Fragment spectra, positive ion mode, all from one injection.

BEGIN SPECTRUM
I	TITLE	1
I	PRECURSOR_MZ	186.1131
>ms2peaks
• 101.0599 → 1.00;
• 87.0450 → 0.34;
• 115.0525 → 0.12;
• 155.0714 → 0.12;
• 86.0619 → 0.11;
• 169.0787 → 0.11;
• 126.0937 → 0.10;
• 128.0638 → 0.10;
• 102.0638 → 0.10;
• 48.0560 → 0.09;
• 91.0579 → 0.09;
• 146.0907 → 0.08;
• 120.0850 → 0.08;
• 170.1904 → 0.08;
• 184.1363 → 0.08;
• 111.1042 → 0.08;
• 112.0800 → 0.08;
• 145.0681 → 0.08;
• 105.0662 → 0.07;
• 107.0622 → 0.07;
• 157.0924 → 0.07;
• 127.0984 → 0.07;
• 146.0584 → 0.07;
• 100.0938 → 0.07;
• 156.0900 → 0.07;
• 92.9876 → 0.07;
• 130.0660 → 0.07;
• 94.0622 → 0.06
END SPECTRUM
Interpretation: Neutral losses: CH5N to 155.0714, C2H4O2 to 126.0937. Tentative composition C9H16NO3+. Retention time: 1.8 min.

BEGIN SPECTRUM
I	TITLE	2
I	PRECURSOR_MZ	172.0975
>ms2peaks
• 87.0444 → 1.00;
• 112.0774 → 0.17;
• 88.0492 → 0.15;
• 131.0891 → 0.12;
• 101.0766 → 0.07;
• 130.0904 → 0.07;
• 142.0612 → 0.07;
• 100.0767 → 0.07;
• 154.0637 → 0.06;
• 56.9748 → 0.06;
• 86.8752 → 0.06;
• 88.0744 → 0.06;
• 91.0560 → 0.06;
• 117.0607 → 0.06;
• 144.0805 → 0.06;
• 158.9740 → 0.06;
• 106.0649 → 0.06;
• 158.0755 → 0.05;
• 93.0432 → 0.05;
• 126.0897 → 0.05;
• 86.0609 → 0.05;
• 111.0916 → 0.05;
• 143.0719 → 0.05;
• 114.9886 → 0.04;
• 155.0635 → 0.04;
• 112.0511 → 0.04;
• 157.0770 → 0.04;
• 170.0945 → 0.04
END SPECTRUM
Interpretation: Neutral losses: C2H4O2 to 112.0774. Ion C8H14NO3+, likely [M+H]+ of C8H13NO3; structure open. Retention time: 1.8 min.

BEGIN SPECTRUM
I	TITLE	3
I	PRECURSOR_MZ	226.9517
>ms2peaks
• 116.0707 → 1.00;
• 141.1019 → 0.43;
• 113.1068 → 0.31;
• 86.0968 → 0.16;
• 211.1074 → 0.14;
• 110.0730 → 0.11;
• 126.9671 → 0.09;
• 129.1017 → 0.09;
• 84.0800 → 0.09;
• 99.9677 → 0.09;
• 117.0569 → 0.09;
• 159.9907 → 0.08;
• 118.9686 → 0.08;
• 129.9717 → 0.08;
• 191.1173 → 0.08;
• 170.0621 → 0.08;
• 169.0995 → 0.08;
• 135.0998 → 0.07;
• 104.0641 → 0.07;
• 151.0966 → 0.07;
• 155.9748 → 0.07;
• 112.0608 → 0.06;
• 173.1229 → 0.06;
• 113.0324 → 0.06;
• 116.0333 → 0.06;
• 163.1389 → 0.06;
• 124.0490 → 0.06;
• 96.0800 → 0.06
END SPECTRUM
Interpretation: Reads as inorganic or metal-containing ion. This scan alone may not settle the call. Retention time: 1.8 min.

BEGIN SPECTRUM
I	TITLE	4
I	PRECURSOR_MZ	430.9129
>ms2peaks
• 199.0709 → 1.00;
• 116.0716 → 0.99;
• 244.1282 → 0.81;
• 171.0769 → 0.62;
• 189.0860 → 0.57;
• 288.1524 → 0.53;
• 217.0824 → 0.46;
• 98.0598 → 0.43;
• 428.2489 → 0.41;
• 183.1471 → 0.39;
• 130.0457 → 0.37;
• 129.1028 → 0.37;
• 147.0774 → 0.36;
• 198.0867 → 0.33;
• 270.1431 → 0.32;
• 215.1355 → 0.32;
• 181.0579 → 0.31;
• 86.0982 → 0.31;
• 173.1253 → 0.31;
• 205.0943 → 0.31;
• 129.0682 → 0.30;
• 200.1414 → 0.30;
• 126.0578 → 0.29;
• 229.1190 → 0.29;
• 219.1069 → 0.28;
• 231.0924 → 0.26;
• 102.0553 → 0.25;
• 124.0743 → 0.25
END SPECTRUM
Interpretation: Fragments with one fitting formula: 116.0716 C5H10NO2+, 102.0553 C4H8NO2+, 86.0982 C5H12N+. Formula: undetermined. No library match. Retention time: 1.8 min.

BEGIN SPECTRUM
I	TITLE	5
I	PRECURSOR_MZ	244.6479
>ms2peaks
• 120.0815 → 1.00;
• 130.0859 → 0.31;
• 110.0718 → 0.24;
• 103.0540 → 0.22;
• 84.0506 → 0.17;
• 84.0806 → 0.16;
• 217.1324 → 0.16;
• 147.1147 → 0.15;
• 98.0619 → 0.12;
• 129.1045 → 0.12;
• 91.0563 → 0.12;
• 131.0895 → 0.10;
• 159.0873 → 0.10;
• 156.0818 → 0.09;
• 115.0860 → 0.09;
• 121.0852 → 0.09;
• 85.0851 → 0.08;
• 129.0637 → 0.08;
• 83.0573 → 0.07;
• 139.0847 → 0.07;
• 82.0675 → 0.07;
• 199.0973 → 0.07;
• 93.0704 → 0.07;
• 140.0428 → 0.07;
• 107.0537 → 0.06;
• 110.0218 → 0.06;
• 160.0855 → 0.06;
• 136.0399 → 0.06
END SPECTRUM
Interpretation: Formula: undetermined. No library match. Retention time: 1.9 min.

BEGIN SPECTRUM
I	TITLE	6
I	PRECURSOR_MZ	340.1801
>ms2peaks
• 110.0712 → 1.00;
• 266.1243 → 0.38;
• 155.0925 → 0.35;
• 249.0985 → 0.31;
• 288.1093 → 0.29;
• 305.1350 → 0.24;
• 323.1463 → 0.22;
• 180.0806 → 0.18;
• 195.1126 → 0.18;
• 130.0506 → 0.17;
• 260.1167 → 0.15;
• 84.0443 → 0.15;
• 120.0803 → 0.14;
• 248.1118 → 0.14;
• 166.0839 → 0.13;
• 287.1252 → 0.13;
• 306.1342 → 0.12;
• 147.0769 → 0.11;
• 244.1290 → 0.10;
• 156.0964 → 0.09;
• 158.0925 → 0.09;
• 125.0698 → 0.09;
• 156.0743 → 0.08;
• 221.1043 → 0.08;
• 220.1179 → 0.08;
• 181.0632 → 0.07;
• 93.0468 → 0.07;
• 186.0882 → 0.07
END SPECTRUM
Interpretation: Reads as metal adduct ion. Retention time: 1.9 min.

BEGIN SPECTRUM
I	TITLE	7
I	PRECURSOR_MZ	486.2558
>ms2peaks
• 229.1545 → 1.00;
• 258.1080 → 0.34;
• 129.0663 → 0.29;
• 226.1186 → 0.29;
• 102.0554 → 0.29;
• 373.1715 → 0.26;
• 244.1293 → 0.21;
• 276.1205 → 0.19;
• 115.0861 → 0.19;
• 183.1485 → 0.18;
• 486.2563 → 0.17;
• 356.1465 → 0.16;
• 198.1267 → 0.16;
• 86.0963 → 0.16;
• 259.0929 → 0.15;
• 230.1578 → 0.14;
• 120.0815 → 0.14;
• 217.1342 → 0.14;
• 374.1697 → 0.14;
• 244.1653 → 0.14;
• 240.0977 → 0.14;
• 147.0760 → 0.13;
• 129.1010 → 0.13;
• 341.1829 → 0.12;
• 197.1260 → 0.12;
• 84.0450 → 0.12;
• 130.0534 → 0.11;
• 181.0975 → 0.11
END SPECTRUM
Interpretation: Ion C21H36N5O8+, likely [M+H]+ of C21H35N5O8; structure open. This scan alone may not settle the call. Retention time: 2.0 min.

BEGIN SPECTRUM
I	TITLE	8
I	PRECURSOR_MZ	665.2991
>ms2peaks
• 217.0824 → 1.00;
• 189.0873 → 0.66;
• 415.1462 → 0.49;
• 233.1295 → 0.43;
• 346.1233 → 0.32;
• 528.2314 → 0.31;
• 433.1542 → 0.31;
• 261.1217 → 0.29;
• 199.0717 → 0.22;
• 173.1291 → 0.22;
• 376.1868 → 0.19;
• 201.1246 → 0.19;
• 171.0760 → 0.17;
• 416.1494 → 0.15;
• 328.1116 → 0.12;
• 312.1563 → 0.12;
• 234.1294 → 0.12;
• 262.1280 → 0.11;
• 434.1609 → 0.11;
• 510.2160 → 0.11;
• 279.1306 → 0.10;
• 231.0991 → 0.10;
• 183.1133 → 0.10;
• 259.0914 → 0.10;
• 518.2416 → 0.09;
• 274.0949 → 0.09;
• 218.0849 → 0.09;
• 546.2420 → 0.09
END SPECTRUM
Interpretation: Ion C26H45N6O14+, likely [M+H]+ of C26H44N6O14; structure open. Class: Polypeptides. Retention time: 2.0 min.

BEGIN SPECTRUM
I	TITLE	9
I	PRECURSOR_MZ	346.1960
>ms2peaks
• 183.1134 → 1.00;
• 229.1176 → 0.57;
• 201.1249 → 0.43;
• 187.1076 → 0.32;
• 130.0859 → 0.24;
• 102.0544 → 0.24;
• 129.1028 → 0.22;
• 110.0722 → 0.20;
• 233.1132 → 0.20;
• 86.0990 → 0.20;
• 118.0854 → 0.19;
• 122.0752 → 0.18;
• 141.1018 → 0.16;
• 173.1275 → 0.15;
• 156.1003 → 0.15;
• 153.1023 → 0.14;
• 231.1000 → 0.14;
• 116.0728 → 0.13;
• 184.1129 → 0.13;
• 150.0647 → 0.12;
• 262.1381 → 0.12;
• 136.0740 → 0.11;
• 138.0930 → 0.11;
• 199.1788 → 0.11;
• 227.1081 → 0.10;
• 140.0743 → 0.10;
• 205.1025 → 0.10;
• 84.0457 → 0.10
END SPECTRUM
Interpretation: Tentative composition C15H28N3O6+. Retention time: 2.0 min.
Ranked candidates for C15H27N3O6 [M+H]+: Leu-Asp-Val, CC(C)CC(N)C(=O)NC(CC(=O)O)C(=O)NC(C(=O)O)C(C)C 18%; Glu-Val-Val, CC(C)C(NC(=O)C(NC(=O)C(N)CCC(=O)O)C(C)C)C(=O)O 11%; Ile-Asp-Val, CCC(C)C(N)C(=O)NC(CC(=O)O)C(=O)NC(C(=O)O)C(C)C 4%; Asp-Ile-Val, CCC(C)C(NC(=O)C(N)CC(=O)O)C(=O)NC(C(=O)O)C(C)C 4%; something else 63%

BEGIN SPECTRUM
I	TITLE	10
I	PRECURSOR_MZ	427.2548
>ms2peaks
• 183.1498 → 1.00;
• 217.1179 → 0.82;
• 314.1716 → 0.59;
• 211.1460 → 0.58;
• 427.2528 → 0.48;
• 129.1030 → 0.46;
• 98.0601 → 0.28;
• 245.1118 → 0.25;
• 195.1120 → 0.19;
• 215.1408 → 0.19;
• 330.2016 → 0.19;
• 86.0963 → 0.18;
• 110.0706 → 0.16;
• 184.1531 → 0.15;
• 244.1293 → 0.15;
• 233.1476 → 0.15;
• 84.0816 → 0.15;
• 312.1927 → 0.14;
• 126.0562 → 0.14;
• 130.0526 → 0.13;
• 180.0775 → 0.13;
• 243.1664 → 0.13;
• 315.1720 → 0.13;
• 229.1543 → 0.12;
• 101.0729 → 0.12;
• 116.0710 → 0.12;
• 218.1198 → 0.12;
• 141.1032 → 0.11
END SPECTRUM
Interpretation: Ion C20H35N4O6+, likely [M+H]+ of C20H34N4O6; structure open. This scan alone may not settle the call. Retention time: 2.0 min.

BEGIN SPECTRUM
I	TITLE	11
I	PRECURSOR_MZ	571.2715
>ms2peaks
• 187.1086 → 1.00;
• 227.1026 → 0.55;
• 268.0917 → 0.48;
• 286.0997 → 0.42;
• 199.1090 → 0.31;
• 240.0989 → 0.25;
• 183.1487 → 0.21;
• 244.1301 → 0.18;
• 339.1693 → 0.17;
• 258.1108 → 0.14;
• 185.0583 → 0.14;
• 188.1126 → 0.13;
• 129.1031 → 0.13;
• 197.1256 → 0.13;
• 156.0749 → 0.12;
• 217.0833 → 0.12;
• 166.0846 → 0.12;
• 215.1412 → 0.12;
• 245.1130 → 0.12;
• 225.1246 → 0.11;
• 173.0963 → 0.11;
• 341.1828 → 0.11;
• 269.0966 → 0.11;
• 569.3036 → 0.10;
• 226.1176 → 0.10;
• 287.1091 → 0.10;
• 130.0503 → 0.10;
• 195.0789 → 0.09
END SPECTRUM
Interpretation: Ion C24H39N6O10+, likely [M+H]+ of C24H38N6O10; structure open. This scan alone may not settle the call. Retention time: 2.1 min.

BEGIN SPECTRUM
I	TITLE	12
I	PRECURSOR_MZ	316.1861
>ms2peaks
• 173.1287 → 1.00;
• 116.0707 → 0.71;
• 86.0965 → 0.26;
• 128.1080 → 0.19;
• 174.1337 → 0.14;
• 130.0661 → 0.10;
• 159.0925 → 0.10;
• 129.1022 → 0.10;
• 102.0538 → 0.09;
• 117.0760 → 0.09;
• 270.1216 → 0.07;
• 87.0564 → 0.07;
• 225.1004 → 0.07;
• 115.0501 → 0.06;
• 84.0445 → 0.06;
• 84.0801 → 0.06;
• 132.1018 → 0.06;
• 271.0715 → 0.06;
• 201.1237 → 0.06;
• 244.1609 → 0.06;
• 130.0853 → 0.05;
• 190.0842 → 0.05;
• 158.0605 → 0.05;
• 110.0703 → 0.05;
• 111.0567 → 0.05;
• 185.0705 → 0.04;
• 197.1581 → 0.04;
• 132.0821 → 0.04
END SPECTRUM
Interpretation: Assigned ions: 173.1287 C8H17N2O2+, 116.0707 C5H10NO2+, 86.0965 C5H12N+. Tentative composition C14H26N3O5+. Class: Carboxylic acids and derivatives. Retention time: 2.2 min.
Ranked candidates for C14H25N3O5 [M+H]+: Ser-Leu-Pro, CC(C)CC(NC(=O)C(N)CO)C(=O)N1CCCC1C(=O)O 14%; Thr-Val-Pro, CC(C)C(NC(=O)C(N)C(C)O)C(=O)N1CCCC1C(=O)O 12%; Leu-Ser-Pro, CC(C)CC(N)C(=O)NC(CO)C(=O)N1CCCC1C(=O)O 9%; Ser-Ile-Pro, CCC(C)C(NC(=O)C(N)CO)C(=O)N1CCCC1C(=O)O 8%; Ile-Ser-Pro, CCC(C)C(N)C(=O)NC(CO)C(=O)N1CCCC1C(=O)O 4%; something else 53%

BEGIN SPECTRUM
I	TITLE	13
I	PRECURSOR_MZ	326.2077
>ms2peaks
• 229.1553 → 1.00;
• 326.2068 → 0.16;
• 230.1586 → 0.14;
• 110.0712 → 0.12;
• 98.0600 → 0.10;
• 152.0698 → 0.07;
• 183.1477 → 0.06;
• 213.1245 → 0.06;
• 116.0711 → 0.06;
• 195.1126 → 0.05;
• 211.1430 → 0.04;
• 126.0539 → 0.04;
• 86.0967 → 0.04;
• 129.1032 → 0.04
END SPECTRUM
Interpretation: Peaks explained: 229.1553 C11H21N2O3+, 110.0712 C5H8N3+. [M+H]+ of C16H27N3O4; a weak lead is Pro-Pro-Ile, CCC(C)C(NC(=O)C1CCCN1C(=O)C1CCCN1)C(=O)O or something close to it. Class: Polypeptides. Retention time: 2.2 min.
Ranked candidates for C16H27N3O4 [M+H]+: Pro-Pro-Ile, CCC(C)C(NC(=O)C1CCCN1C(=O)C1CCCN1)C(=O)O 34%; something else 66%

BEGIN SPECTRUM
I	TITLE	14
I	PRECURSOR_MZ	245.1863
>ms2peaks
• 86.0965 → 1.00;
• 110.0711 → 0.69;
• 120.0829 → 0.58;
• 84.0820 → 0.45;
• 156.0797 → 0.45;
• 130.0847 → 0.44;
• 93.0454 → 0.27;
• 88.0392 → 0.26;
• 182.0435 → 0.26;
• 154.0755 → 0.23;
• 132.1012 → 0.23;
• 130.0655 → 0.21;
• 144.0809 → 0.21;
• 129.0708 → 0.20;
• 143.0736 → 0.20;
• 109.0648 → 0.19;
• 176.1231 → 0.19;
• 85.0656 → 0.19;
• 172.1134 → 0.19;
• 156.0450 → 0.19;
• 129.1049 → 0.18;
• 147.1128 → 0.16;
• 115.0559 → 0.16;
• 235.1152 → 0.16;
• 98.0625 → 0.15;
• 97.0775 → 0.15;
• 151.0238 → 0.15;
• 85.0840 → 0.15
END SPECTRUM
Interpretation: Ion C12H25N2O3+, likely [M+H]+ of C12H24N2O3; structure open. Class: Carboxylic acids and derivatives. This scan alone may not settle the call. Retention time: 2.2 min.

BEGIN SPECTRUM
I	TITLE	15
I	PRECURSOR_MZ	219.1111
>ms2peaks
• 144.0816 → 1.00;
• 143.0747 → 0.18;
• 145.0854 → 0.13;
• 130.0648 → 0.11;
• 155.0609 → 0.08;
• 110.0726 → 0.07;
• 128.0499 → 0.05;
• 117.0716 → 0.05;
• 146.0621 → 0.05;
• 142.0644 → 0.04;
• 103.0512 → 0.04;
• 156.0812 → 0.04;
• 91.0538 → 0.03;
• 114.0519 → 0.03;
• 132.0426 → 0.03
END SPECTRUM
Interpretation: Tentative composition C12H15N2O2+. This scan alone may not settle the call. Retention time: 2.2 min.
Ranked candidates for C12H14N2O2 [M+H]+: COC(=O)NCCc1c[nH]c2ccccc12 9%; N-hydroxy-N-[2-(1H-indol-3-yl)ethyl]acetamide, CC(=O)N(O)CCc1c[nH]c2ccccc12 3%; something else 88%

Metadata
Source given for the study: environmental samples
Acquired on: maXis
Preparation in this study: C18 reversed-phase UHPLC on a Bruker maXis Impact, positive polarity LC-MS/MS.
Setting: cave
Material: bacterial isolate
Project: Cave Bacteria Metabolic Profiling
